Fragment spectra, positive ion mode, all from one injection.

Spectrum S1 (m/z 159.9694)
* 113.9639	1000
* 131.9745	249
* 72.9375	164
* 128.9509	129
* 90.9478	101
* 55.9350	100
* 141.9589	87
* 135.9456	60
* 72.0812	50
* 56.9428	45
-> Reads as inorganic or metal-containing ion. RT 74 s.

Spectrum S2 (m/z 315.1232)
* 149.0600	1000 [C9H9O2+ (*CCOC(=O)c1ccccc1)]
* 85.0286	162 [C4H5O2+]
* 105.0337	139 [C7H5O+ benzoyl]
* 150.0633	74
* 70.0655	69
* 86.0966	42
* 157.0978	31
* 229.1552	29
* 109.0286	27
-> Likely Diethylene glycol dibenzoate, O=C(OCCOCCOC(=O)c1ccccc1)c1ccccc1 (C18H18O5, [M+H]+). RT 76 s.
Possible structures for C18H18O5 [M+H]+ (probability): 0.82 Diethylene glycol dibenzoate, O=C(OCCOCCOC(=O)c1ccccc1)c1ccccc1 | 0.18 other

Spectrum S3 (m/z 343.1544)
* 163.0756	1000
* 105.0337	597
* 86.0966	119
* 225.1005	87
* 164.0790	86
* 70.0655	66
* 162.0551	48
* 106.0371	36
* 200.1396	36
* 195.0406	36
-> Low-mass fragments fit 86.0966 C5H12N+, 70.0655 C4H8N+. No confident formula. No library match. RT 77 s.

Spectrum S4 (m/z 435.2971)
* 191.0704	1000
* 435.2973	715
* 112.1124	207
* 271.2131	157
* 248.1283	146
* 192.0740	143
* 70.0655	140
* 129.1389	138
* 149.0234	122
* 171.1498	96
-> Ranked ion formulas (unconfirmed): C23H39N4O4+ 0.64. The first would be C23H38N4O4 as [M+H]+. Under C23H39N4O4+: fragments: 271.2131 C13H27N4O2+, 248.1283 C14H18NO3+, 191.0704 C11H11O3+, 171.1498 C9H19N2O+, 149.0234 C8H5O3+, 129.1389 C7H17N2+, 112.1124 C7H14N+, 70.0655 C4H8N+. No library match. RT 81 s.

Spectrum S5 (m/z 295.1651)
* 86.0966	1000 [C5H12N+]
* 182.0814	131 [C9H12NO3+]
* 162.0553	117 [C9H8NO2+]
* 72.0811	105 [C4H10N+]
* 136.0758	98 [C8H10NO+]
* 261.0970	93
* 159.0655	79 [C7H11O4+]
* 85.0286	72 [C4H5O2+]
* 120.0810	65 [C8H10N+]
* 278.1501	60
-> Likely H-Leu-Tyr-OH, CC(C)CC(N)C(=O)NC(Cc1ccc(O)cc1)C(=O)O or a close isomer (C15H22N2O4, [M+H]+). RT 82 s.
Possible structures for C15H22N2O4 [M+H]+ (probability): 0.17 H-Leu-Tyr-OH, CC(C)CC(N)C(=O)NC(Cc1ccc(O)cc1)C(=O)O | 0.08 Ile-Tyr, CCC(C)C(N)C(=O)NC(Cc1ccc(O)cc1)C(=O)O | 0.75 other

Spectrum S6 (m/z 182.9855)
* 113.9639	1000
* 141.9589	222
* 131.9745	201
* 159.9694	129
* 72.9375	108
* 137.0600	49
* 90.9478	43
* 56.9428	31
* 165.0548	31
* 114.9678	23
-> Reads as inorganic or metal-containing ion. RT 83 s.

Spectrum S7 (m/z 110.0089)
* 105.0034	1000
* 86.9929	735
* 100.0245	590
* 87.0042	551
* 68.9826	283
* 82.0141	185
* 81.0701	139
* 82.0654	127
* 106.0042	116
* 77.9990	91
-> Reads as magnesium adduct ion (MgC3H4NO2+). RT 85 s.

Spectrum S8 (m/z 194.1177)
* 194.1177	1000 [precursor]
* 135.0443	550 [C8H7O2+]
* 136.0395	189 [C7H6NO2+]
* 139.1232	170
* 124.0394	169 [C6H6NO2+]
* 58.0657	156 [C3H8N+]
* 154.0501	138
* 167.1181	118
* 105.0700	102 [C8H9+]
* 172.9778	59
-> Ion C11H16NO2+, likely [M+H]+ of C11H15NO2; structure open. RT 86 s.

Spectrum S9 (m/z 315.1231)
* 149.0600	1000 [C9H9O2+ (*CCOC(=O)c1ccccc1)]
* 105.0337	141 [C7H5O+ benzoyl]
* 150.0633	101
* 216.1236	77
* 116.0707	50
* 70.0656	47
* 109.0287	39
* 86.0966	23
-> Likely Diethylene glycol dibenzoate, O=C(OCCOCCOC(=O)c1ccccc1)c1ccccc1 (C18H18O5, [M+H]+). This scan alone may not settle the call. RT 87 s.
Possible structures for C18H18O5 [M+H]+ (probability): 0.74 Diethylene glycol dibenzoate, O=C(OCCOCCOC(=O)c1ccccc1)c1ccccc1 | 0.26 other

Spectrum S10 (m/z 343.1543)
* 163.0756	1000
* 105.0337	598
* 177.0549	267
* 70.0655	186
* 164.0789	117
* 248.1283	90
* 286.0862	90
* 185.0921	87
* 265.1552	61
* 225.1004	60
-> Low-mass fragments fit 70.0655 C4H8N+. Possible markers: 70.0655 (proline immonium). No confident formula. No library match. RT 87 s.

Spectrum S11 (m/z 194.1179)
* 194.1178	1000 [precursor]
* 135.0442	583 [C8H7O2+]
* 58.0657	204 [C3H8N+]
* 178.0503	125
* 136.0396	119 [C7H6NO2+]
* 89.0598	77
* 152.0710	76 [C8H10NO2+]
* 110.0601	75 [C6H8NO+]
* 134.0603	70 [C8H8NO+]
* 172.9778	56
-> Ion formula probably C11H16NO2+. RT 97 s.
Possible structures for C11H16NO2 [M]+ (probability): 0.35 (3-carboxyphenyl)methyl-trimethylazanium, C[N+](C)(C)Cc1cccc(C(=O)O)c1 | 0.05 (4-carboxyphenyl)methyl-trimethylazanium, C[N+](C)(C)Cc1ccc(C(=O)O)cc1 | 0.60 other

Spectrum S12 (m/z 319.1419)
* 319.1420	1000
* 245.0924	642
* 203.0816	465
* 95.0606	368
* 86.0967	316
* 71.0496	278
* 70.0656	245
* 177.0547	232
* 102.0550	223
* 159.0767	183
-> Low-mass fragments fit 159.0767 C6H11N2O3+, 102.0550 C4H8NO2+, 95.0606 C5H7N2+, 86.0967 C5H12N+, 71.0496 C4H7O+, 70.0656 C4H8N+. Possible markers: 86.0967 (leucine or isoleucine immonium), 70.0656 (proline immonium). No confident formula. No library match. RT 101 s.

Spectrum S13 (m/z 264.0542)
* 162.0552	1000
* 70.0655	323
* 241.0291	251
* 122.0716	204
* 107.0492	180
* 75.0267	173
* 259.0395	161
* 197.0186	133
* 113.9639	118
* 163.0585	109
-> Low-mass fragments fit 122.0716 C6H8N3+, 107.0492 C7H7O+, 70.0655 C4H8N+. Possible markers: 70.0655 (proline immonium). No confident formula. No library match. RT 105 s.

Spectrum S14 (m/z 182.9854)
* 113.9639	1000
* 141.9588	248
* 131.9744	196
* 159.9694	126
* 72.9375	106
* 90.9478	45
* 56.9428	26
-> Reads as inorganic or metal-containing ion. RT 106 s.

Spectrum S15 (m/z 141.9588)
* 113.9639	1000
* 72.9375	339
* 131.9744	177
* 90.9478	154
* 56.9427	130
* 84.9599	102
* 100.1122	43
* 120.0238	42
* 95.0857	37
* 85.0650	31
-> Reads as inorganic or metal-containing ion. RT 128 s.

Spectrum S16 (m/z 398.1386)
* 159.0920	1000 [C10H11N2+]
* 86.0966	607 [C5H12N+]
* 301.1550	537 [C17H21N2O3+]
* 70.0655	365 [C4H8N+]
* 144.0809	270 [C10H10N+]
* 316.1657	244 [C17H22N3O3+]
* 116.0707	241 [C5H10NO2+]
* 318.1821	222 [C17H24N3O3+]
* 72.0812	203 [C4H10N+]
* 132.0810	198 [C9H10N+]
-> Ion formula probably C17H24N3O6S+. This spectrum alone may not be enough to confirm it. RT 147 s.

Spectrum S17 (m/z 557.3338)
* 118.0864	1000 [C5H12NO2+]
* 100.0758	169 [C5H10NO+]
* 162.0551	116 [C9H8NO2+]
* 70.0655	101 [C4H8N+]
* 86.0966	72 [C5H12N+]
* 72.0812	57 [C4H10N+]
* 206.1177	54 [C12H16NO2+]
* 171.1495	44 [C9H19N2O+]
* 213.1236	36
* 84.0810	30
-> Ion formula probably C30H45N4O6+. This ion alone may not settle the call. RT 148 s.

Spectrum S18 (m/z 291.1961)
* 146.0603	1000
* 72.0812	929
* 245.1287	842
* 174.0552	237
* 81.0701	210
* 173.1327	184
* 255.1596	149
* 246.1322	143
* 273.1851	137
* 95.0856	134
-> Mass differences fit H2O to 273.1851. Low-mass fragments fit 173.1327 C13H17+, 95.0856 C7H11+, 81.0701 C6H9+, 72.0812 C4H10N+. No confident formula. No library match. RT 171 s.

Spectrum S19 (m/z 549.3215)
* 120.0810	1000 [C8H10N+]
* 116.0708	448 [C5H10NO2+]
* 126.0221	348 [C2H8NO3S+]
* 146.0814	191 [C6H12NO3+]
* 263.1393	132 [C14H19N2O3+]
* 86.0966	116 [C5H12N+]
* 259.1656	104 [C12H23N2O4+]
* 335.2374	98
* 70.0655	96 [C4H8N+]
* 121.0843	91
-> Ion formula probably C26H49N2O8S+. This ion alone may not settle the call. RT 177 s.

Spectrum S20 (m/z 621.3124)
* 218.1026	1000 [C9H16NO5+]
* 116.0708	911 [C5H10NO2+]
* 263.1393	675 [C14H19N2O3+]
* 331.1868	607 [C15H27N2O6+]
* 120.0810	512 [C8H10N+]
* 74.0604	345 [C3H8NO+]
* 359.1816	295 [C16H27N2O7+]
* 245.1135	275 [C10H17N2O5+]
* 86.0966	205 [C5H12N+]
* 70.0655	109 [C4H8N+]
-> Ion C30H45N4O10+, likely [M+H]+ of C30H44N4O10; structure open. RT 177 s.

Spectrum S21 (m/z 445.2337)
* 250.1441	1000 [C14H20NO3+]
* 267.1707	675 [C14H23N2O3+]
* 72.0811	659 [C4H10N+]
* 137.0599	559 [C8H9O2+]
* 179.0704	168 [C10H11O3+]
* 251.1475	164
* 445.2338	123 [precursor]
* 268.1742	96
* 249.1600	57 [C14H21N2O2+]
* 138.0632	42
-> [M+H]+ of C24H32N2O6; best candidate, uncertain: JBIR-94, COc1cc(CCC(=O)NCCCCNC(=O)CCc2ccc(O)c(OC)c2)ccc1O. Likely class: Phenols. RT 177 s.
Possible structures for C24H32N2O6 [M+H]+ (probability): 0.70 JBIR-94, COc1cc(CCC(=O)NCCCCNC(=O)CCc2ccc(O)c(OC)c2)ccc1O | 0.30 other

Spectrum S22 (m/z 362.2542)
* 137.0963	1000 [C9H13O+]
* 291.1958	924 [C18H27O3+]
* 309.2064	646 [C18H29O4+]
* 81.0701	640 [C6H9+]
* 155.1069	487 [C9H15O2+]
* 173.1174	487 [C9H17O3+]
* 107.0857	418 [C8H11+]
* 273.1852	416 [C18H25O2+]
* 147.1170	407 [C11H15+]
* 121.1014	367
-> [M+NH4]+ of C18H32O6; a weak lead is delta14-9-PhytoF, CCC(O)C=CC(O)C1CC(O)C(CCCCCCCC(=O)O)O1 or something close to it. RT 178 s.
Possible structures for C18H32O6 [M+NH4]+ (probability): 0.13 delta14-10-PhytoF, CCC(O)C=CC1OC(C(O)CCCCCCCC(=O)O)CC1O | 0.09 delta14-9-PhytoF, CCC(O)C=CC(O)C1CC(O)C(CCCCCCCC(=O)O)O1 | 0.04 delta10-13-PhytoF, CCC1OC(C(O)C=CC(O)CCCCCCCC(=O)O)CC1O | 0.04 FA 18:2+4O, CCC(O)C1CC(O)C(C=CC(O)CCCCCCCC(=O)O)O1 | 0.70 other

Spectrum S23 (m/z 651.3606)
* 86.0966	1000 [C5H12N+]
* 116.0708	547 [C5H10NO2+]
* 263.1394	293 [C14H19N2O3+]
* 264.1235	272 [C14H18NO4+]
* 120.0810	270 [C8H10N+]
* 206.1179	172 [C12H16NO2+]
* 267.1708	144 [C14H23N2O3+]
* 311.1758	133 [C19H23N2O2+]
* 341.1867	119 [C20H25N2O3+]
* 70.0655	104 [C4H8N+]
-> Ion C32H51N4O10+, likely [M+H]+ of C32H50N4O10; structure open. This scan alone may not settle the call. RT 187 s.

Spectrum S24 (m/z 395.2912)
* 121.1014	1000
* 81.0701	837 [C6H9+]
* 95.0857	704 [C7H11+]
* 126.0222	680
* 135.1170	631 [C10H15+]
* 71.0496	625 [C4H7O+]
* 72.0812	592 [C4H10N+]
* 359.2700	554 [C22H35N2O2+]
* 67.0547	459 [C5H7+]
* 281.2478	455 [C18H33O2+]
-> Ion formula probably C22H39N2O4+. This scan alone may not settle the call. RT 190 s.

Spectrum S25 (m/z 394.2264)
* 277.2166	1000
* 81.0701	341 [C6H9+]
* 72.0811	340 [C4H10N+]
* 95.0857	315 [C7H11+]
* 295.2273	271 [C18H31O3+]
* 93.0700	265 [C7H9+]
* 231.1382	249 [C15H19O2+]
* 121.1013	245
* 137.0964	233 [C9H13O+]
* 359.2698	213
-> Ion formula probably C18H36NO6S+. RT 197 s.

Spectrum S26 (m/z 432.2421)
* 293.2115	1000 [C18H29O3+]
* 85.0286	850 [C4H5O2+]
* 139.1119	500 [C9H15O+]
* 211.1331	332 [C12H19O3+]
* 120.0657	328 [C4H10NO3+]
* 173.1175	309 [C9H17O3+]
* 95.0857	281 [C7H11+]
* 155.1069	279 [C9H15O2+]
* 109.1014	273 [C8H13+]
* 81.0702	270 [C6H9+]
-> Ion C21H38NO6S+, likely [M+H]+ of C21H37NO6S; structure open. RT 197 s.

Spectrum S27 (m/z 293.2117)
* 259.1544	1000
* 125.0963	858 [C8H13O+]
* 203.1280	791
* 151.1120	733 [C10H15O+]
* 293.2112	581 [precursor]
* 107.0857	576 [C8H11+]
* 95.0493	542 [C6H7O+]
* 97.1013	526 [C7H13+]
* 95.0856	517 [C7H11+]
* 275.2010	514 [C18H27O2+]
-> Ion formula C18H29O3+; adduct and structure open. RT 198 s.

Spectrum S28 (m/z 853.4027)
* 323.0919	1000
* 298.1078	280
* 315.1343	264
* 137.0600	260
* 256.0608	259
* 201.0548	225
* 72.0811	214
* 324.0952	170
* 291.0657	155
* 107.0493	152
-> Low-mass fragments fit 137.0600 C8H9O2+, 107.0493 C7H7O+, 72.0811 C4H10N+. No confident formula. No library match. RT 200 s.

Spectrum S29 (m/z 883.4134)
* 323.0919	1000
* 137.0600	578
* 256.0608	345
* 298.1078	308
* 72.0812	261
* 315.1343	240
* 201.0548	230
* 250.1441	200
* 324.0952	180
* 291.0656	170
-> Low-mass fragments fit 137.0600 C8H9O2+, 72.0812 C4H10N+. No confident formula. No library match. RT 201 s.

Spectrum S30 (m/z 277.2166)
* 157.0498	1000
* 277.2166	593 [precursor]
* 93.0700	480 [C7H9+]
* 81.0702	456 [C6H9+]
* 135.1170	353 [C10H15+]
* 95.0856	319 [C7H11+]
* 121.1013	295
* 79.0546	240 [C6H7+]
* 67.0547	237 [C5H7+]
* 107.0856	235 [C8H11+]
-> Ion formula C18H29O2+; adduct and structure open. RT 208 s.

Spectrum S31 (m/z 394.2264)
* 189.1124	1000 [C9H17O4+]
* 277.2167	691
* 125.0963	684 [C8H13O+]
* 171.1018	561 [C9H15O3+]
* 97.1013	502 [C7H13+]
* 295.2272	294 [C18H31O3+]
* 107.0856	228 [C8H11+]
* 67.0547	204 [C5H7+]
* 81.0701	202 [C6H9+]
* 95.0856	182 [C7H11+]
-> Ion C18H36NO6S+, likely [M+NH4]+ of C18H32O6S; structure open. This scan alone may not settle the call. RT 213 s.

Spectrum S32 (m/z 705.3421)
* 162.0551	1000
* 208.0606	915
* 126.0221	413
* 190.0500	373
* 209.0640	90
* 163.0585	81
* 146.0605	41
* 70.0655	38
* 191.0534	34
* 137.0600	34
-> Ranked ion formulas (unconfirmed): C36H53N2O10S+ 0.09. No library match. RT 215 s.

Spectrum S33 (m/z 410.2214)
* 151.1120	1000 [C10H15O+]
* 293.2115	845
* 95.0856	604 [C7H11+]
* 81.0701	528 [C6H9+]
* 133.1014	521 [C10H13+]
* 275.2009	509
* 278.1151	509
* 67.0547	477 [C5H7+]
* 107.0857	442 [C8H11+]
* 135.1170	438 [C10H15+]
-> Ion formula probably C18H36NO7S+. RT 219 s.

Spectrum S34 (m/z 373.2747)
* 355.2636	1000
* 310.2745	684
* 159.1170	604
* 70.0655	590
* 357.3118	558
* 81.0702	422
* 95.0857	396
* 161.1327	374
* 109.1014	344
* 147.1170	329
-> Mass differences fit H2O to 355.2636. Low-mass fragments fit 161.1327 C12H17+, 159.1170 C12H15+, 147.1170 C11H15+, 109.1014 C8H13+, 95.0857 C7H11+, 81.0702 C6H9+, 70.0655 C4H8N+. Possible markers: 70.0655 (proline immonium). No confident formula. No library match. RT 226 s.

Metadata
Sample origin: Mus musculus
Instrument: Q Exactive
This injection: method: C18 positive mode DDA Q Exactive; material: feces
Study: Maternal Infant Mouse Antibiotics
Tags: antibiotics, milk
